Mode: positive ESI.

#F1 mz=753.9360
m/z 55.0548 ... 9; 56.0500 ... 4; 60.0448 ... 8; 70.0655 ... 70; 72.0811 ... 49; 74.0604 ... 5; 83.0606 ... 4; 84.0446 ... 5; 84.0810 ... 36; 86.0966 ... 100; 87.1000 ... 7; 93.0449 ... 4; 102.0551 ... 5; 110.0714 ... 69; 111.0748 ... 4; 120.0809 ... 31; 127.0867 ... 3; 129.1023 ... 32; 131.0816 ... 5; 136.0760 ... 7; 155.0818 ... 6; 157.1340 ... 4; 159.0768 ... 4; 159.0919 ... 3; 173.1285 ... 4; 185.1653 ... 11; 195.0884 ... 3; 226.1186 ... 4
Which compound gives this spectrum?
Fragments with one fitting formula: 129.1023 C6H13N2O+, 120.0809 C8H10N+, 110.0714 C5H8N3+, 86.0966 C5H12N+, 84.0810 C5H10N+, 72.0811 C4H10N+, 70.0655 C4H8N+, 55.0548 C4H7+. Retention time: 4.4 min.

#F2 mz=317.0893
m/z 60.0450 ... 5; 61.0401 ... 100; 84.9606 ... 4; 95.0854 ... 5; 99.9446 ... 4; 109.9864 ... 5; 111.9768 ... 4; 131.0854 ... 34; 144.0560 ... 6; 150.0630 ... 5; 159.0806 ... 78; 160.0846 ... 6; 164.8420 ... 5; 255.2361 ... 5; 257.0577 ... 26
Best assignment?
Fragments with one fitting formula: 144.0560 C8H6N3+, 131.0854 C10H11+, 95.0854 C7H11+, 60.0450 C2H6NO+. Tentative formulas, best first: C12H18N2O6P+ (score 0.09, explains 71%). Retention time: 4.1 min.

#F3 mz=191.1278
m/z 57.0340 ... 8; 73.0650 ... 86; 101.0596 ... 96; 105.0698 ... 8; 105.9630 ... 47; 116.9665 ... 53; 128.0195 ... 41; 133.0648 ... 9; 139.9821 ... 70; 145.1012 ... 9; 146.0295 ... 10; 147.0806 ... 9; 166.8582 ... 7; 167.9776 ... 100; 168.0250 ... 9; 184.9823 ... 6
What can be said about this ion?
Likely formula C9H18O4 ([M+H]+, ion C9H19O4+). Some main peaks are unassigned, so the spectrum may be mixed. Retention time: 3.3 min.

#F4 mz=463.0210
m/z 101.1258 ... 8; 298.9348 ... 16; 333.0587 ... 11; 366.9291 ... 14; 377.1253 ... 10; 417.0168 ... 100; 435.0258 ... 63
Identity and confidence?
Mass differences fit CO to 435.0258, CH2O2 to 417.0168. Retention time: 3.6 min.

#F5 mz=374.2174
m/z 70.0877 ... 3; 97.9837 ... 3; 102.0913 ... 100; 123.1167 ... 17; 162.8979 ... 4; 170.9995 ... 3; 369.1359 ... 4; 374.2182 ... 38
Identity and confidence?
Best ion formula, uncertain: C18H32NO7+. This ion alone may not settle the call. Confidence 0.68. Retention time: 2.2 min.

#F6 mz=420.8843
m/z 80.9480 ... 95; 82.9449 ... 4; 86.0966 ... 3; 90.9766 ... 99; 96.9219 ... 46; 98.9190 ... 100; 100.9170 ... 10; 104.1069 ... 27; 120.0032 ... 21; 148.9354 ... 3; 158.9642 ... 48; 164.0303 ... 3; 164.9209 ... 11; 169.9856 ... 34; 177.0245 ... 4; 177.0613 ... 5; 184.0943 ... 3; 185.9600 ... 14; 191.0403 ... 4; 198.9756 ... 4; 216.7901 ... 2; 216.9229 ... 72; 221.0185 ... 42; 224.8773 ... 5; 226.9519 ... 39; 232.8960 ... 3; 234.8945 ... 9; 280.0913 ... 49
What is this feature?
Reads as inorganic or metal-containing ion. Confidence 0.80. Retention time: 0.2 min.

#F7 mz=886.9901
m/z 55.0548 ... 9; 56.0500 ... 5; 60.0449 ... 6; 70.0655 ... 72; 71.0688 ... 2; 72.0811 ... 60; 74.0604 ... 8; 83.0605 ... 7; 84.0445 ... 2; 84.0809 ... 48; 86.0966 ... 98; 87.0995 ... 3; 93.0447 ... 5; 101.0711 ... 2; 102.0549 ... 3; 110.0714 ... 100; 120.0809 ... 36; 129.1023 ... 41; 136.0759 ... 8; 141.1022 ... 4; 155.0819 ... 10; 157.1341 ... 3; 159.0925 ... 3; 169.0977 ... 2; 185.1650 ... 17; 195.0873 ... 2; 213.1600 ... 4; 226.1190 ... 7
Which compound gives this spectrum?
Fragments with one fitting formula: 155.0819 C7H11N2O2+, 129.1023 C6H13N2O+, 120.0809 C8H10N+, 110.0714 C5H8N3+, 86.0966 C5H12N+, 84.0809 C5H10N+, 72.0811 C4H10N+, 70.0655 C4H8N+. Retention time: 4.4 min.

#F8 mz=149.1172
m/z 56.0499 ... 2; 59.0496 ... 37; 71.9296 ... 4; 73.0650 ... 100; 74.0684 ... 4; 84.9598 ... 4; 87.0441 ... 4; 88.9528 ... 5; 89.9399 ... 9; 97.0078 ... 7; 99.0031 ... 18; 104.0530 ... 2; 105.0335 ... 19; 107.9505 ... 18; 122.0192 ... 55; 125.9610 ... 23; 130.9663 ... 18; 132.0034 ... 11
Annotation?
Likely formula C7H16O3 ([M+H]+, ion C7H17O3+). Retention time: 1.7 min.
